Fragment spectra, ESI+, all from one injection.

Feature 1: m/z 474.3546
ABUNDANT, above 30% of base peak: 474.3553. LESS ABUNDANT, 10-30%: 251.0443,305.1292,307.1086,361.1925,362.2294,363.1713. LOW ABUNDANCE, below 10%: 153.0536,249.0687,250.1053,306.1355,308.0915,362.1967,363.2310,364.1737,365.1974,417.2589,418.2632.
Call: Ion formula probably C29H48NO4+. This scan alone may not settle the call. RT 588 s.

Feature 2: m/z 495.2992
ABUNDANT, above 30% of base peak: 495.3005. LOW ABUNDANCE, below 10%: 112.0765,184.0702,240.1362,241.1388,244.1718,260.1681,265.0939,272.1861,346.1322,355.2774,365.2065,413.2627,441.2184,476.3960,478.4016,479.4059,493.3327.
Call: Small ions: 112.0765 C6H10NO+. RT 589 s.

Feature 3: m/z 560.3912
ABUNDANT, above 30% of base peak: 560.3909 [precursor]. LESS ABUNDANT, 10-30%: 197.0788,236.1271 [C13H18NO3+],388.2444 [C21H35NNaO4+],448.2662 [C23H39NNaO6+],500.3696 [C29H51NNaO4+ loss of C2H4O2]. LOW ABUNDANCE, below 10%: 163.1096 [C9H16NaO+],190.1228 [C12H16NO+],234.1142,254.1345 [C11H21NNaO4+],268.1707 [C18H22NO+],305.1746 [C18H25O4+],386.2310 [C21H33NNaO4+],389.2487,446.2475 [C23H37NNaO6+],498.3609,501.3750,558.3766.
Call: C31H55NNaO6+; most likely C31H55NO6 as [M+Na]+. No structure assigned. RT 583 s.

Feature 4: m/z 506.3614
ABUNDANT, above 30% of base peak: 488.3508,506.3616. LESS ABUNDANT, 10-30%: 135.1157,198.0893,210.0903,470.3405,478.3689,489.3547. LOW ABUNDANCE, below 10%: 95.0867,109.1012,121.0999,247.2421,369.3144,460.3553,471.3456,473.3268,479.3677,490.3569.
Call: Mass differences fit H2O to 488.3508, CO to 478.3689, 2 H2O to 470.3405. Formula candidates: C33H48NO3+, score 0.78; C26H53NO6P+, score 0.19. Under C33H48NO3+: peaks explained: 488.3508 C33H46NO2+, 478.3689 C32H48NO2+, 470.3405 C33H44NO+, 460.3553 C32H46NO+, 369.3144 C26H41O+, 247.2421 C18H31+, 210.0903 C14H12NO+, 198.0893 C13H12NO+, 135.1157 C10H15+, 121.0999 C9H13+, 109.1012 C8H13+. RT 604 s.

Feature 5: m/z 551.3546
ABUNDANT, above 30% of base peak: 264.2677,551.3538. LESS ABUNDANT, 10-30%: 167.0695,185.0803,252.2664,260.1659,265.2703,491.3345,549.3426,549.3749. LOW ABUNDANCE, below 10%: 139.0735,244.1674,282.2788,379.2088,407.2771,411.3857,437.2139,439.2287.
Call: Ion formula probably C31H51O8+. This scan alone may not settle the call. RT 567 s.

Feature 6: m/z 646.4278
ABUNDANT, above 30% of base peak: 646.4280 [precursor]. LESS ABUNDANT, 10-30%: 280.1543 [C15H22NO4+],586.4067 [C33H57NNaO6+ loss of C2H4O2]. LOW ABUNDANCE, below 10%: 216.1378 [C14H18NO+],234.1486 [C14H20NO2+],244.1330 [C15H18NO2+],260.1619,262.1435 [C15H20NO3+],263.1468,298.1640 [C15H24NO5+],472.2638 [C25H39NNaO6+],474.2813 [C25H41NNaO6+],475.2873,526.3872,534.3060 [C27H45NNaO8+],587.4127,588.4109,644.4131.
Call: Ion formula probably C35H61NNaO8+. RT 585 s.

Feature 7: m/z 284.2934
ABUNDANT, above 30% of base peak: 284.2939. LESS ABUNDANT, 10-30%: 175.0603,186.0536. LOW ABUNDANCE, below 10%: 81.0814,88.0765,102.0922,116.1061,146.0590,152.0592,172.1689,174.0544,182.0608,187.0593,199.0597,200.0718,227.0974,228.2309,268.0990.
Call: Ion formula probably C18H38NO+. RT 552 s.

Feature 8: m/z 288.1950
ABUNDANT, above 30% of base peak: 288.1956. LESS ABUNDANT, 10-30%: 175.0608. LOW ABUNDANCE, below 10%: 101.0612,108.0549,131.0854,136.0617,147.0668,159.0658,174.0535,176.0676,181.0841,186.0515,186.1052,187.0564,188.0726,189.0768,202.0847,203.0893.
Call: Ion formula C18H26NO2+; adduct and structure open. This scan alone may not settle the call. RT 577 s.

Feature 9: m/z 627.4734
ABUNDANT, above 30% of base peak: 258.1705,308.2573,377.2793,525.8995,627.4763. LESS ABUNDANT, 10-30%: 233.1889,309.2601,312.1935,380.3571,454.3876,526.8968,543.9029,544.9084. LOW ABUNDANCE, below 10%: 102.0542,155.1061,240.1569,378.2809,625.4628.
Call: Small ions: 102.0542 C4H8NO2+. RT 603 s.

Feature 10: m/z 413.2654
ABUNDANT, above 30% of base peak: 301.1418 [C16H22NaO4+],413.2645 [precursor]. LESS ABUNDANT, 10-30%: 189.0147 [C8H6NaO4+],302.1433,320.2556,411.3448. LOW ABUNDANCE, below 10%: 70.0651,91.0527,123.0825,137.0569 [C6H10NaO2+],161.1553,171.0051,179.1005,184.9926,209.0831,219.1039,312.2355,377.2759.
Call: [M+Na]+ of C24H38O4; a weak lead is Diisooctyl phthalate, CC(C)CCCCCOC(=O)c1ccccc1C(=O)OCCCCCC(C)C or something close to it. Class: Benzene and substituted derivatives. RT 589 s.
Chance of each structure for C24H38O4 [M+Na]+: 0.30 Dioctyl Phthalate, CCCCCCCCOC(=O)c1ccccc1C(=O)OCCCCCCCC; 0.15 Diisooctyl phthalate, CC(C)CCCCCOC(=O)c1ccccc1C(=O)OCCCCCC(C)C; 0.06 2-O-(2-ethylhexyl) 1-O-octyl benzene-1,2-dicarboxylate, CCCCCCCCOC(=O)c1ccccc1C(=O)OCC(CC)CCCC; 0.05 CCCCCCC(C)OC(=O)c1ccccc1C(=O)OC(C)CCCCCC; 0.44 something else

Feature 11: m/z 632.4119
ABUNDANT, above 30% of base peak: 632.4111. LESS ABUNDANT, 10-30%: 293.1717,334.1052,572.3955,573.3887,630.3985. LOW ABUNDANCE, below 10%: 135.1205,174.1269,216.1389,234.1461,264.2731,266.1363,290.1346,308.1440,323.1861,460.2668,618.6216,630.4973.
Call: Small ions: 174.1269 C12H16N+. Formula candidates: C36H58NO8+, score 0.25. RT 572 s.

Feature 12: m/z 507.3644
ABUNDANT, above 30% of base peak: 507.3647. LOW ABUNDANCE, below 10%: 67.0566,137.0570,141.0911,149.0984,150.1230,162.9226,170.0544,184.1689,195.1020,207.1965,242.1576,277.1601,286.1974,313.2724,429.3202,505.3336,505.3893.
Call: Ion formula probably C28H52NaO6+. This scan alone may not settle the call. RT 586 s.

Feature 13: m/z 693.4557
ABUNDANT, above 30% of base peak: 693.4548 [precursor]. LESS ABUNDANT, 10-30%: 505.3506. LOW ABUNDANCE, below 10%: 109.1012 [C8H13+],125.0963 [C8H13O+],171.1011 [C9H15O3+],211.0930 [C9H16NaO4+],222.1487,227.1281 [C12H19O4+],240.1583,258.1689,437.2163 [C21H34NaO8+],438.2169,483.3707,506.3527,507.3555,520.3976,521.4041 [C28H57O8+],551.5062.
Call: Ion formula probably C37H66NaO10+. RT 582 s.

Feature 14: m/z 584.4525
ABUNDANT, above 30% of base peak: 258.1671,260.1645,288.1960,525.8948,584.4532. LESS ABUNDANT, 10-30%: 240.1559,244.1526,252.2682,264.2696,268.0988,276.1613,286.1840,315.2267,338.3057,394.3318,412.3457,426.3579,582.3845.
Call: Unassigned. RT 559 s.

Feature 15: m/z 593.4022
ABUNDANT, above 30% of base peak: 593.4022 [precursor]. LESS ABUNDANT, 10-30%: 213.0756 [C10H13O5+],533.3843 [C32H53O6+ loss of H5NaO2],591.3865,591.4959. LOW ABUNDANCE, below 10%: 149.0599 [C9H9O2+],167.0695 [C9H11O3+],193.0476,195.0640 [C10H11O4+],211.0619,214.0785,288.1943,310.3123,327.3338,421.2564 [C22H38NaO6+],479.2604 [C24H40NaO8+],481.2786 [C24H42NaO8+],534.3876.
Call: Ion formula C32H58NaO8+; adduct and structure open. Class: Carboxylic acids and derivatives. RT 608 s.

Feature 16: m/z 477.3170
ABUNDANT, above 30% of base peak: 153.0543 [C8H9O3+],477.3171 [precursor]. LESS ABUNDANT, 10-30%: 171.0644 [C8H11O4+],305.1733 [C16H26NaO4+],307.1085,365.1957. LOW ABUNDANCE, below 10%: 123.0426 [C7H7O2+],125.0609,135.0418 [C6H8NaO2+],154.0556,155.0700 [C8H11O3+],236.1273,251.0438,308.1136,363.1719,366.2018,417.2941 [C24H42NaO4+ loss of C2H4O2],475.3448.
Call: C26H46NaO6+; most likely C26H46O6 as [M+Na]+. No structure assigned. This scan alone may not settle the call. RT 585 s.

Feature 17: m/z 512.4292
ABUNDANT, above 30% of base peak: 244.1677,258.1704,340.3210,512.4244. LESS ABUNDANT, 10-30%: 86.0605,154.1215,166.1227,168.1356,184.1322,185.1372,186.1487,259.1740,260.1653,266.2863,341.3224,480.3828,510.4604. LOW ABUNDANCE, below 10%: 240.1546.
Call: Formula candidates: C30H58NO5+, score 0.73. Under C30H58NO5+: peaks explained: 340.3210 C21H42NO2+, 260.1653 C16H22NO2+, 258.1704 C13H24NO4+, 244.1677 C16H22NO+, 186.1487 C10H20NO2+, 184.1322 C10H18NO2+, 166.1227 C10H16NO+, 154.1215 C9H16NO+, 86.0605 C4H8NO+. RT 596 s.

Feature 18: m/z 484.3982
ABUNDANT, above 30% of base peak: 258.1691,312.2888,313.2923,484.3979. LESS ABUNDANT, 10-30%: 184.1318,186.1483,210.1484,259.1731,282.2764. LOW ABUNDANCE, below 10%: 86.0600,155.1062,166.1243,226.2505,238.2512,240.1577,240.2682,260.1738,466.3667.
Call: Small ions: 86.0600 C4H8NO+. RT 551 s.

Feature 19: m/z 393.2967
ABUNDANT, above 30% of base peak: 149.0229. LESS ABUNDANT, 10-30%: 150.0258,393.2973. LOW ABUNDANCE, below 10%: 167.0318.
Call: C22H42NaO4+; most likely C22H42O4 as [M+Na]+. No structure assigned. RT 588 s.

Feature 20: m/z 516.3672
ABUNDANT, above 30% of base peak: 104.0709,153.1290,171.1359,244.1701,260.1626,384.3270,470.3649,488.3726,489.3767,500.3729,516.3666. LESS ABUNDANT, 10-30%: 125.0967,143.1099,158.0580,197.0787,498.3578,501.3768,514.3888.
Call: Mass differences fit H2O to 498.3578, CO to 488.3726, CH2O2 to 470.3649, C5H8O4 to 384.3270. Formula candidates: C31H50NO5+, score 0.89. Under C31H50NO5+: peaks explained: 498.3578 C31H48NO4+, 488.3726 C30H50NO4+, 470.3649 C30H48NO3+, 384.3270 C26H42NO+, 260.1626 C16H22NO2+, 244.1701 C16H22NO+, 197.0787 C10H13O4+, 125.0967 C8H13O+, 104.0709 C4H10NO2+. RT 556 s.

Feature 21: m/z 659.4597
ABUNDANT, above 30% of base peak: 659.4599 [precursor]. LESS ABUNDANT, 10-30%: 269.1504,353.2074,465.3333,599.4406. LOW ABUNDANCE, below 10%: 122.0821,223.1457,334.1275,354.2123,381.2722,417.2778 [C20H42NaO7+],443.3245,466.3366,487.3147 [C26H44N2NaO5+],547.3377 [C28H48N2NaO7+],577.4536,600.4457,601.4451.
Call: C36H64N2NaO7+; most likely C36H64N2O7 as [M+Na]+. No structure assigned. This scan alone may not settle the call. RT 589 s.

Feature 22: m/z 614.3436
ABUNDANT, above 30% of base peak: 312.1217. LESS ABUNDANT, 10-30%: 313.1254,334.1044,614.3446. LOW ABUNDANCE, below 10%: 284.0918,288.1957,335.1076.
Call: Formula candidates: C31H53NO9P+, score 0.24. RT 603 s.

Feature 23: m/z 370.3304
ABUNDANT, above 30% of base peak: 154.1588 [C10H20N+],228.1942 [C13H26NO2+]. LESS ABUNDANT, 10-30%: 142.1590 [C9H20N+],156.1742 [C10H22N+],198.1841 [C12H24NO+],370.3315 [precursor]. LOW ABUNDANCE, below 10%: 68.0501,86.0608 [C4H8NO+],143.1624,155.1630,157.1762,180.1740 [C12H22N+],210.1850 [C13H24NO+],229.1993.
Call: C22H44NO3+; most likely C22H43NO3 as [M+H]+. No structure assigned. RT 570 s.

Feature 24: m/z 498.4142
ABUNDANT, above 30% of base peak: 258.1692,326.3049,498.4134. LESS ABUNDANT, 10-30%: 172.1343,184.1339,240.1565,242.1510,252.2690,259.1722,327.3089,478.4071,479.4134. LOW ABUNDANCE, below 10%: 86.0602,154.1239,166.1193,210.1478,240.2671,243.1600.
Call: Formula candidates: C29H56NO5+, score 0.62. Under C29H56NO5+: assigned ions: 326.3049 C20H40NO2+, 258.1692 C13H24NO4+, 252.2690 C17H34N+, 243.1600 C13H23O4+, 240.2671 C16H34N+, 210.1478 C12H20NO2+, 184.1339 C10H18NO2+, 86.0602 C4H8NO+. RT 576 s.

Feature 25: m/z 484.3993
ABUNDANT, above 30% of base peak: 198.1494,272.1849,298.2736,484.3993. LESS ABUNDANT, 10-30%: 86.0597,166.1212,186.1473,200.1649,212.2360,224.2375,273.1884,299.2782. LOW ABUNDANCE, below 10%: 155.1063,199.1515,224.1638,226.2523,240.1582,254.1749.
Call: Formula candidates: C28H54NO5+, score 0.58. Under C28H54NO5+: fragment formulas: 298.2736 C18H36NO2+, 272.1849 C14H26NO4+, 254.1749 C14H24NO3+, 240.1582 C13H22NO3+, 226.2523 C15H32N+, 224.2375 C15H30N+, 224.1638 C13H22NO2+, 212.2360 C14H30N+, 200.1649 C11H22NO2+, 198.1494 C11H20NO2+, 186.1473 C10H20NO2+, 166.1212 C10H16NO+, 155.1063 C9H15O2+, 86.0597 C4H8NO+. RT 594 s.

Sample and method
Organism or sample type: Pseudomonas aeruginosa
Instrument: impact
This injection: porcine gastric mucin % w/v: 0.5; time: 72 h; medium: Soothill artificial sputum medium; setting: static 24-well plate, 37 C; strain: PAO1
Dataset: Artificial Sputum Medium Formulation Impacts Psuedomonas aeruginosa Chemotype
